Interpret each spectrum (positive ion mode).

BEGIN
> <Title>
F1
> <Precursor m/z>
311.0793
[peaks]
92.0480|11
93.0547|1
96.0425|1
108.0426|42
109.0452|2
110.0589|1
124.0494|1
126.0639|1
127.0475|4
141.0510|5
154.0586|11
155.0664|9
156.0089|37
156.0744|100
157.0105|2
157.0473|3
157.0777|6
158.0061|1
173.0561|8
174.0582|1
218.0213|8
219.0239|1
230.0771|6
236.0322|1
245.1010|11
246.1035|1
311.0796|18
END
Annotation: The ion is C12H15N4O4S+. A better scan would help confirm this. Elutes at 262 s.

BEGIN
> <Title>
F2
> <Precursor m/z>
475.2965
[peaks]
147.1138|3
175.0137|2
251.0441|100
252.0487|12
253.0439|2
269.0605|2
307.1076|94 = C16H20O4P+ loss of C12H24
308.1118|18
363.1705|90 = C20H28O4P+ loss of C8H16
364.1745|17
419.2312|7
END
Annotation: Ion C28H44O4P+, likely [M+H]+ of C28H43O4P; structure open. A better scan would help confirm this. Confidence 0.82. Elutes at 492 s.
Chance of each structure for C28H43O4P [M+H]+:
bis(2,4-ditert-butylphenyl) hydrogen phosphate, CC(C)(C)c1ccc(OP(=O)(O)Oc2ccc(C(C)(C)C)cc2C(C)(C)C)c(C(C)(C)C)c1 36%
bis(2,6-ditert-butylphenyl) hydrogen phosphate, CC(C)(C)c1cccc(C(C)(C)C)c1OP(=O)(O)Oc1c(C(C)(C)C)cccc1C(C)(C)C 5%
bis(4-tert-butylphenyl) 2-ethylhexyl phosphate, CCCCC(CC)COP(=O)(Oc1ccc(C(C)(C)C)cc1)Oc1ccc(C(C)(C)C)cc1 3%
CC(C)(C)CC(C)(C)c1ccc(OP(=O)(O)Oc2ccc(C(C)(C)CC(C)(C)C)cc2)cc1 3%
other 53%

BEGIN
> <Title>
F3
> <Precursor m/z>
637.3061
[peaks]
133.0995|1
147.1136|9
148.1176|1
175.0120|1
189.1633|1
227.0436|1
239.0455|4
283.1072|1
295.1054|2
337.0228|33 = C11H15O8P2+
338.0273|4
351.1726|1
393.0850|40 = C15H23O8P2+
394.0886|6
449.1496|2
469.1184|6 = C21H27O8P2+ loss of C12H24
470.1173|1
525.1793|32 = C25H35O8P2+ loss of C8H16
526.1838|10
527.1848|1
581.2427|100 = C29H43O8P2+ loss of C4H8
582.2466|33
583.2468|6
637.3065|37 = precursor
END
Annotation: Ion formula probably C33H51O8P2+. Confidence 0.58. Elutes at 526 s.
Chance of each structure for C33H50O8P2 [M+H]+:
CC(C)(C)c1ccc(OP2(=O)OCC3(CO2)COP(=O)(Oc2ccc(C(C)(C)C)cc2C(C)(C)C)OC3)c(C(C)(C)C)c1 47%
other 53%

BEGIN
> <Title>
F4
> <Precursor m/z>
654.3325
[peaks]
337.0228|10 = C11H15O8P2+
393.0894|17 = C18H21NO5P2+•
469.1176|5 = C21H27O8P2+ loss of C12H27N
525.1786|16 = C25H35O8P2+ loss of C8H19N
526.1741|4 = C24H34NO8P2+ loss of C9H20
581.2433|100 = C29H43O8P2+ loss of C4H11N
582.2474|34
583.2482|7
637.3046|64 = C33H51O8P2+ loss of NH3
638.3104|28
639.3041|7
END
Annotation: Ion formula probably C33H54NO8P2+. The call may need more than this one scan. Confidence 0.67. Elutes at 526 s.
Chance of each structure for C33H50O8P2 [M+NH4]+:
CC(C)(C)c1ccc(OP2(=O)OCC3(CO2)COP(=O)(Oc2ccc(C(C)(C)C)cc2C(C)(C)C)OC3)c(C(C)(C)C)c1 34%
other 66%

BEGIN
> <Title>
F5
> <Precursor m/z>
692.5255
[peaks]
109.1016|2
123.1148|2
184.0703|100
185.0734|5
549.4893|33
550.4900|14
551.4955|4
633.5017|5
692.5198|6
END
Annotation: The ion is C37H75NO8P+. Elutes at 574 s.

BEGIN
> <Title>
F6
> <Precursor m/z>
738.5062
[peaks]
81.0695|2
95.0831|3
109.1010|3
120.9639|7
121.0995|2
123.1130|2
137.1295|2
164.0072|18 = C2H8NNaO4P+
239.2368|2
247.2422|2
263.2366|5 = C18H31O+
265.2482|4
306.2739|4
308.2917|2
337.2742|3
439.3744|2
575.5041|14
576.5063|4
597.4839|13 = C37H66NaO4+ loss of C2H8NO4P
598.4868|6
599.5053|7
600.5090|2
601.5197|100
602.5217|25
603.5353|2
695.4660|9 = C37H69NaO8P+ loss of C2H5N
696.4717|5
738.5078|15 = precursor
END
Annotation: Ion C39H74NNaO8P+, likely [M+Na]+ of C39H74NO8P; structure open. Class: Glycerophospholipids. Confidence 0.85. Elutes at 576 s.

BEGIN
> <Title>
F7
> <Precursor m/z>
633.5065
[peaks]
99.0786|6
183.1721|5
355.2825|18
356.2883|6
377.2654|8 = C21H38NaO4+
378.2628|4
383.3187|7
384.3204|5
405.2952|4 = C23H42NaO4+
411.3431|8 = C23H48NaO4+
433.3130|4
439.3903|4 = C29H52NaO+ loss of C8H18O5
495.4420|10 = C31H59O4+ loss of C6H11NaO2
496.4504|5
517.4194|9 = C31H58NaO4+ loss of C6H12O2
631.5292|3
633.5070|100 = precursor
END
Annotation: Ion formula probably C37H70NaO6+. Elutes at 603 s.

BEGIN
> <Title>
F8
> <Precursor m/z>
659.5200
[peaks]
99.0770|5
355.2829|10
381.2961|6 = C21H42NaO4+
459.3394|4
521.4528|5 = C31H62NaO4+ loss of C8H10O2
659.5197|100 = precursor
END
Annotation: Ion C39H72NaO6+, likely [M+Na]+ of C39H72O6; structure open. A better scan would help confirm this. Confidence 0.74. Elutes at 615 s.

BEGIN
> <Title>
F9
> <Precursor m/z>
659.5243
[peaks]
85.1000|2
123.1175|2 = C9H15+
211.2034|2
355.2859|10 = C21H39O4+
356.2856|3
377.2676|6
378.2680|2
381.2992|4
382.3073|1
383.3137|5
403.2856|2
409.3316|8 = C25H45O4+
410.3342|1
411.3417|1
431.3115|4 = C25H44NaO4+
432.3218|2
549.4865|12
550.4866|5
571.4698|7
572.4752|3
659.5236|100 = precursor
END
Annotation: Ion formula probably C39H72NaO6+. Elutes at 642 s.

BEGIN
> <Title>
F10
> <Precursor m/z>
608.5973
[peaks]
224.2378|12 = C15H30N+
236.2360|100 = C16H30N+
237.2373|21
250.2497|10
254.2475|14 = C16H32NO+
264.2647|4
282.2788|7 = C18H36NO+
308.2914|4
572.5771|4
590.5894|9 = C39H76NO2+ loss of H2O
591.5977|4
END
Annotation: Tentatively the lipid Cer 39:1;O2 (C39H77NO3, [M+H]+). Confidence 0.66. Elutes at 652 s.

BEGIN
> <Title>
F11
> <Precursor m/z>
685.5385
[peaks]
135.1135|4
383.3108|7 = C21H44NaO4+
407.3158|8 = C25H43O4+
409.3382|4
575.5001|7
685.5375|100 = precursor
END
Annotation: Ion formula probably C41H74NaO6+. Elutes at 653 s.

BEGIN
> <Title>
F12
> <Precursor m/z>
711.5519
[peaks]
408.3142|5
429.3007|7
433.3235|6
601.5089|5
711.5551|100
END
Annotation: The ion is C43H76NaO6+. A better scan would help confirm this. Elutes at 663 s.

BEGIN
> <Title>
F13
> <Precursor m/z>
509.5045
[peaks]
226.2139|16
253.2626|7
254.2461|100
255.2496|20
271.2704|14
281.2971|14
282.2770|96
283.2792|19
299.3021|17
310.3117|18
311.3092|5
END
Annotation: The ion is C32H65N2O2+. A better scan would help confirm this. Elutes at 670 s.

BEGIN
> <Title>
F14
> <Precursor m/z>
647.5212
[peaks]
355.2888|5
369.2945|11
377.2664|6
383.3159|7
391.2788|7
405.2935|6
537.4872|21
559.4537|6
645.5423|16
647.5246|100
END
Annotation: Ion formula probably C38H72NaO6+. A better scan would help confirm this. Elutes at 682 s.

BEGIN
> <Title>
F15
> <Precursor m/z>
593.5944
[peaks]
309.3253|22 = C20H41N2+
310.3091|100 = C20H40NO+
311.3130|20
327.3340|46
328.3385|14
591.3708|10
593.5974|8 = precursor
END
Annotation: Ion formula probably C38H77N2O2+. A better scan would help confirm this. Confidence 0.57. Elutes at 711 s.
Chance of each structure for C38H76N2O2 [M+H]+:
CCCCCCCCCCCCCCCCCC(=O)NCCNC(=O)CCCCCCCCCCCCCCCCC 39%
other 61%

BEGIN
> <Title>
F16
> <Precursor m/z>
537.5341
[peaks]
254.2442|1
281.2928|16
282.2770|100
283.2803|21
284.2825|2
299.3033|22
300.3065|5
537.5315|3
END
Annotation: Ion formula probably C34H69N2O2+. A better scan would help confirm this. Elutes at 717 s.

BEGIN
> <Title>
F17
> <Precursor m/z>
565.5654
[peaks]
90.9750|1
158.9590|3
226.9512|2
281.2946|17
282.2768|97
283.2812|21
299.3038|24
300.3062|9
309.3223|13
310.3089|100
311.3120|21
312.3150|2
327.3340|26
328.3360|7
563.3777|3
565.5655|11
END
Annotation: The ion is C36H73N2O2+. A better scan would help confirm this. Elutes at 786 s.

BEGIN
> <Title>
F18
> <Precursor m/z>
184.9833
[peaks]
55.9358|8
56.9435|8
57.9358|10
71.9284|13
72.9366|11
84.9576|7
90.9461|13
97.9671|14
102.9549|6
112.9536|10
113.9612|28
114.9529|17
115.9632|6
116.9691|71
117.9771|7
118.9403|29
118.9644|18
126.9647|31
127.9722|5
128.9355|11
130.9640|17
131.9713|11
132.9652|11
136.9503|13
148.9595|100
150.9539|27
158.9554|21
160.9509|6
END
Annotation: Reads as inorganic or metal-containing ion. Confidence 0.80. Elutes at 796 s.

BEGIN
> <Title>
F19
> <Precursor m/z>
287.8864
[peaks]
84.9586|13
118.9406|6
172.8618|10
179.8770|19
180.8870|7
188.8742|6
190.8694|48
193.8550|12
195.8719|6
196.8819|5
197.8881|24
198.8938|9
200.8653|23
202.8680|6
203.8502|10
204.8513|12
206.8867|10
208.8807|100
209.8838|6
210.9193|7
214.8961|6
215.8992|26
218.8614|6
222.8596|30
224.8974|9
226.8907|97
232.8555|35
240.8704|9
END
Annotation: Reads as inorganic or metal-containing ion. Confidence 0.80. Elutes at 801 s.

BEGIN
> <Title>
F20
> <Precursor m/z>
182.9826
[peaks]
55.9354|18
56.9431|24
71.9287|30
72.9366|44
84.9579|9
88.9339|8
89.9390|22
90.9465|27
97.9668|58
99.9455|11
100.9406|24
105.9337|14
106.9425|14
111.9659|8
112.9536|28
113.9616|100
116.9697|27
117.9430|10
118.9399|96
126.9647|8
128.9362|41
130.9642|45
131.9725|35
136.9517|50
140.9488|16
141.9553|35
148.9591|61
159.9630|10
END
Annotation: Reads as inorganic or metal-containing ion. Confidence 0.80. Elutes at 802 s.

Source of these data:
Source given for the study: food metagenome
Instrument: maXis
Method: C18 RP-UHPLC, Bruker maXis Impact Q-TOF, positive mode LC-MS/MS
Material: food and beverage
Extract: ethanol
Dataset: Global Foodomics dataset 3500
Tags: food
Repository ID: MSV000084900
